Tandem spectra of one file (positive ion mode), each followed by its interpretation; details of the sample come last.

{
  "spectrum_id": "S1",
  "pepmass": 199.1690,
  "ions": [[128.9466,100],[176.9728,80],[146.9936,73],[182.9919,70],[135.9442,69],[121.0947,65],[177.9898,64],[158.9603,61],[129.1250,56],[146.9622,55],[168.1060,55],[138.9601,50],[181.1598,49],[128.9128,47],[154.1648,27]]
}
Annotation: Ion formula probably C12H23O2+. Much of the strong signal is not assigned to this ion. Retention time: 5.8 min.

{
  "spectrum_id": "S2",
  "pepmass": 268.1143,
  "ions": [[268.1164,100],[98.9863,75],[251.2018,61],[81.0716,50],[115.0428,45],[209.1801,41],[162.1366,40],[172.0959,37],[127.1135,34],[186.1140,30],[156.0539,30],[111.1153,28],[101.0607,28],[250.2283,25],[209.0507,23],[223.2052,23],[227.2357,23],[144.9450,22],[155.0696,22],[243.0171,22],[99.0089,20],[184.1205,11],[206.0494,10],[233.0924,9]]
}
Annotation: By mass alone: 111.1153 C8H15+, 101.0607 C5H9O2+, 99.0089 C4H3O3+. No formula scored well. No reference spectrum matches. Retention time: 6.0 min.

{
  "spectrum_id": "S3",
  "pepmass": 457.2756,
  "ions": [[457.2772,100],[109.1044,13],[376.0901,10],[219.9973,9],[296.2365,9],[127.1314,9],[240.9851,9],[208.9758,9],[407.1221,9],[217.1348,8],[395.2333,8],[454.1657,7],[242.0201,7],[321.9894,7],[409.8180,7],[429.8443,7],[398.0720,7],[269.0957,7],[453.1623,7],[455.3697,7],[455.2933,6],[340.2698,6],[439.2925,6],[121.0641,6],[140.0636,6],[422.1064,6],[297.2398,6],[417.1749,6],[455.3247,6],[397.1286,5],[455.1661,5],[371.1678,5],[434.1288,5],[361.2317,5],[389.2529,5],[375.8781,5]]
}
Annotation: Ion formula probably C22H42NaO8+. Another ion of the same compound would help confirm this. Retention time: 6.2 min.

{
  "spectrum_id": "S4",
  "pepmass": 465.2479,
  "ions": [[385.2925,100,"C20H42NaO5+ (SO3 lost)"],[386.2959,16],[227.1985,10,"C14H27O2+"],[408.2263,10],[197.9859,9],[91.0669,8],[387.2976,8],[393.2719,8],[309.2762,7,"C18H38NaO2+"],[422.2661,7],[86.0926,7],[177.0153,7],[192.0123,7],[235.9540,7],[122.0856,6],[395.0874,6],[437.1415,6],[386.0243,6],[436.1570,6],[260.1100,6],[337.1604,6],[385.4231,6],[222.1611,6],[248.8937,6],[268.0730,6],[437.1872,6],[177.0761,6,"C7H13O5+"],[381.1498,6],[417.2687,6],[377.3058,6],[192.0949,5],[339.0868,5],[325.0504,5],[341.2683,5,"C18H38NaO4+"],[382.7466,5],[388.8181,5]]
}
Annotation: Tentatively CCCCCCCCCCCCOCCOCCOCCOCCOS(=O)(=O)O or a related isomer (C20H42O8S, [M+Na]+). Another ion of the same compound would help confirm this. (p = 0.51). Retention time: 6.5 min.

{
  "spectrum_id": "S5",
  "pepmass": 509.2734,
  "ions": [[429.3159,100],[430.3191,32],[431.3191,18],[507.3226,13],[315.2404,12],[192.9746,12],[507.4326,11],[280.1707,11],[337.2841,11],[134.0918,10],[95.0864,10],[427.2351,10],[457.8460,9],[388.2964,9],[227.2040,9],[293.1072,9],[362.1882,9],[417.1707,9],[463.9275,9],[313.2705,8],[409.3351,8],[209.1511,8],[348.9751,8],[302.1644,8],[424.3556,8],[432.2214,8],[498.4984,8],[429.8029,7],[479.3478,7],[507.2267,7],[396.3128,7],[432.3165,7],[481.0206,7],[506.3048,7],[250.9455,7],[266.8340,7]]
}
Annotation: Mass differences fit SO3 to 429.3159. By mass alone: 95.0864 C7H11+. No formula scored well. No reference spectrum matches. Retention time: 6.6 min.

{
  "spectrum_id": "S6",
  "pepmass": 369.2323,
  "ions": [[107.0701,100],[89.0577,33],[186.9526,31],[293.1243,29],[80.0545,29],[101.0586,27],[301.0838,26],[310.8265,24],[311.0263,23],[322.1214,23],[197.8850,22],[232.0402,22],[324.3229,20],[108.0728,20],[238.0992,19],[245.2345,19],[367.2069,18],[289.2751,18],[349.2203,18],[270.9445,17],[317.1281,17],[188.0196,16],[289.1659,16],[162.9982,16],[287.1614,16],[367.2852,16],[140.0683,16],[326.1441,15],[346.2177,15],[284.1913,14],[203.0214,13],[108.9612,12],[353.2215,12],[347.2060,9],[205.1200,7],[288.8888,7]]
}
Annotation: Mass differences fit SO3 to 289.2751. By mass alone: 107.0701 C4H11O3+. No formula scored well. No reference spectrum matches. Retention time: 6.8 min.

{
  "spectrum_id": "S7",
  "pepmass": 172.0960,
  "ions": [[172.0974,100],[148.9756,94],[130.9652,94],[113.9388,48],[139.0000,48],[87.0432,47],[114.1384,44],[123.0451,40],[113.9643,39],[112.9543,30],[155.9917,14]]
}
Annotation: By mass alone: 87.0432 C4H7O2+. No formula scored well. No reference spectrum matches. Retention time: 7.0 min.

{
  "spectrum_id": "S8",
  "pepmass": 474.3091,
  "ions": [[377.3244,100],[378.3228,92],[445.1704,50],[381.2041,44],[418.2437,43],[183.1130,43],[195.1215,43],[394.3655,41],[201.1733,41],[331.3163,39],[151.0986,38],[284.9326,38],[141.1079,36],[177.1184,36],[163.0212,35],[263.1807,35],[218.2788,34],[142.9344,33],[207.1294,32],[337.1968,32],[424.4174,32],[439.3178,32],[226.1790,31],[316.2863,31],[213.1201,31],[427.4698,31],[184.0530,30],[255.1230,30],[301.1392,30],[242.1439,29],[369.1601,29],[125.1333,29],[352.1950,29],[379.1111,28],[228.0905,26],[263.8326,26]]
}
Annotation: Mass differences fit C4H8 to 418.2437. By mass alone: 125.1333 C9H17+. No formula scored well. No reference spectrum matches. Retention time: 7.0 min.

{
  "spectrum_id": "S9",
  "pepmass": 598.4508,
  "ions": [[255.2317,100,"C16H31O2+"],[598.4533,53,"C30H64NO10+ (precursor)"],[133.0849,35,"C6H13O3+"],[256.2330,29],[581.4226,20,"C30H61O10+ (NH3 lost)"],[255.2740,15],[177.1158,12],[177.1127,12,"C8H17O4+"],[89.0764,10],[236.2195,9],[269.2489,8,"C17H33O2+"],[251.1188,8],[158.9903,8],[272.2648,8],[235.1970,8],[293.1344,8],[563.4307,8],[469.3080,7],[111.1189,7],[157.0860,7,"C8H13O3+"],[89.0595,7,"C4H9O2+"],[175.0948,7,"C8H15O4+"],[271.2849,7],[328.2043,7],[173.1040,7],[259.1807,7],[287.1411,7],[117.0901,7,"C6H13O2+"],[285.2142,7],[340.9411,7],[221.1309,6,"C17H17+"],[284.2649,6],[283.1700,6,"C19H23O2+"],[223.1129,6,"C16H15O+"],[315.2866,6,"C19H39O3+"],[281.2531,6]]
}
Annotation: Tentatively CCCCCCCCCCCCCC(=O)OCCOCCOCCOCCOCCOCCOCCOCCO or a related isomer (C30H60O10, [M+NH4]+). This scan alone may not settle the call. (p = 0.69). Retention time: 7.2 min.
Candidates for C30H60O10 [M+NH4]+, with the chance of each: 69% CCCCCCCCCCCCCC(=O)OCCOCCOCCOCCOCCOCCOCCOCCO; 31% not listed

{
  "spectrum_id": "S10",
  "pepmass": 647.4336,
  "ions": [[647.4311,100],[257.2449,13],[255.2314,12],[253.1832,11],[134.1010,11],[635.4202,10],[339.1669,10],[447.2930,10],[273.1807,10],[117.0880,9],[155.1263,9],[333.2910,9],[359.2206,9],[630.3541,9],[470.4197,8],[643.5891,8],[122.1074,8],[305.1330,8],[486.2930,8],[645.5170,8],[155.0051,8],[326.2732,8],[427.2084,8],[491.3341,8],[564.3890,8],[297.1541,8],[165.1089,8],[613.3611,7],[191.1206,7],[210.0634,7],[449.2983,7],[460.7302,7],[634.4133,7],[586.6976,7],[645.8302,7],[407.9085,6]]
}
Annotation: Ion formula C32H64NaO11+; adduct and structure open. Another ion of the same compound would help confirm this. Retention time: 7.2 min.

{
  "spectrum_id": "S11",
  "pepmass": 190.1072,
  "ions": [[190.1059,100,"C8H16NO4+ (precursor)"],[130.0869,69,"C6H12NO2+ (C2H4O2 lost)"],[87.0446,58,"C4H7O2+"],[117.0708,30],[137.9636,22],[115.9657,18],[131.9504,18]]
}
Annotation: Ion formula probably C8H16NO4+. (p = 0.85). Retention time: 7.4 min.

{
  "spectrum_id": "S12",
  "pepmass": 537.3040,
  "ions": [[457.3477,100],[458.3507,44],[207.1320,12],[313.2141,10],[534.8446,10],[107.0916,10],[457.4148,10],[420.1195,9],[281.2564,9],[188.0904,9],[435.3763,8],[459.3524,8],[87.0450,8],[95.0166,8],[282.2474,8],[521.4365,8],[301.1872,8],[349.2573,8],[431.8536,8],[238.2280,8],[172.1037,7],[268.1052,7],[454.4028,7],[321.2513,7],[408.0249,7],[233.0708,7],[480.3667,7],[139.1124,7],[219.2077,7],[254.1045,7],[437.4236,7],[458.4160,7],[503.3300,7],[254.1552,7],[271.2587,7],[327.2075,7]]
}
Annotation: Mass differences fit SO3 to 457.3477. By mass alone: 87.0450 C4H7O2+. No formula scored well. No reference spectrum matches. Retention time: 7.5 min.

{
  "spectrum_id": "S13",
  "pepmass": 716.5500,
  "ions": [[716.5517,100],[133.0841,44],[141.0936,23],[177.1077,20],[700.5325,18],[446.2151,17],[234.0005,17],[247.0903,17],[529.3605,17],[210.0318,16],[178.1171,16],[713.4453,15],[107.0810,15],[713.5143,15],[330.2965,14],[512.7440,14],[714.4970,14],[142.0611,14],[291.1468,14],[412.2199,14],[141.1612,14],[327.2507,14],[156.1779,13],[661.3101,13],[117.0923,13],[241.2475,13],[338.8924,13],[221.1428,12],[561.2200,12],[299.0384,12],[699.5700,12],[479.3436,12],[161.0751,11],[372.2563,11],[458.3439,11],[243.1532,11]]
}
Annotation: Ion formula probably C36H78NO12+. This scan alone may not settle the call. Much of the strong signal is not assigned to this ion. Retention time: 7.5 min.

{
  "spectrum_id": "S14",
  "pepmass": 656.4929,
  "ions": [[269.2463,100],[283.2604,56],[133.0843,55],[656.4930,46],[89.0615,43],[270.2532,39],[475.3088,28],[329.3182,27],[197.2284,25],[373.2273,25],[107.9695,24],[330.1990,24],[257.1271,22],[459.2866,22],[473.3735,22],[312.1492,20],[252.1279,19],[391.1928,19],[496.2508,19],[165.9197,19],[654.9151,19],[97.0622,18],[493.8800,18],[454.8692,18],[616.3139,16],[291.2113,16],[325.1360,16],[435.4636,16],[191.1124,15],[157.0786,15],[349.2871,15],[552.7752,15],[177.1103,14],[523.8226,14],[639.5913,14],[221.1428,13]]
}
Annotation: Ion formula probably C33H70NO11+. This spectrum alone may not be enough to confirm it. Retention time: 7.5 min.

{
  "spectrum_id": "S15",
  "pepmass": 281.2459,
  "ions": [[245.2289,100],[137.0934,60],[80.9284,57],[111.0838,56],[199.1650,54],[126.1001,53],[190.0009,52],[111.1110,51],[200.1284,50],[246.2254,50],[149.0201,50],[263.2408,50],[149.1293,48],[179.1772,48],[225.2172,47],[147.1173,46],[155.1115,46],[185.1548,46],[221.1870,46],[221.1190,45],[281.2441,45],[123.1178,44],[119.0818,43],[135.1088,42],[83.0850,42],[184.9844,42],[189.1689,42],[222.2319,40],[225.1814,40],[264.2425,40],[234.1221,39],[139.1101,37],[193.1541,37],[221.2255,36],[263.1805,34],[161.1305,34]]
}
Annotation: Ion formula C18H33O2+; adduct and structure open. This scan alone may not settle the call. Much of the strong signal is not assigned to this ion. Retention time: 7.7 min.

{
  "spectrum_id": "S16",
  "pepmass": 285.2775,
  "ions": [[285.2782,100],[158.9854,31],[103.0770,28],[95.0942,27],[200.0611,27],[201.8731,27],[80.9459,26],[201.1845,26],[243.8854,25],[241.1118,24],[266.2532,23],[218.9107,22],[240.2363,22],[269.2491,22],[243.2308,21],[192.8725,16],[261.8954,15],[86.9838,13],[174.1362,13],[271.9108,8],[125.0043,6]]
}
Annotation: Ion formula probably C18H37O2+. This scan alone may not settle the call. Much of the strong signal is not assigned to this ion. Retention time: 7.8 min.

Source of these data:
Species: Homo sapiens
Mass spectrometer: maXis
Study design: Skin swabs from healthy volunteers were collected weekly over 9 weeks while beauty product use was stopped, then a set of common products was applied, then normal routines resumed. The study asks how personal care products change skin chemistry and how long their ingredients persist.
Material: skin swab, Face
Method: C18 positive ESI, maXis Q-TOF
Clinical group: healthy
Treatment: personal products before study
Time: week 0
Data set: BP-Microbiome Skin samples 12 volunteers
Repository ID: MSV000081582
